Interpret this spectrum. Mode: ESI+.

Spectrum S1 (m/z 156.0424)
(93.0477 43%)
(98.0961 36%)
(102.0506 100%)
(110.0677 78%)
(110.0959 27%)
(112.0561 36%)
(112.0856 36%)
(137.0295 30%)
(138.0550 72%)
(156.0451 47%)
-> Not annotated. tR 0.3 min.

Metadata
Source given for the study: Mus musculus
MS platform: maXis
Study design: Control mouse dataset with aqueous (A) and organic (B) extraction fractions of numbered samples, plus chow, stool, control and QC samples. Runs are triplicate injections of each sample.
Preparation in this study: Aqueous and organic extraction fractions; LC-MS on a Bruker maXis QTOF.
Sample metadata: material: chow diet; extract: aqueous
Project: Mouse dataset
Keywords: Mouse
Accession: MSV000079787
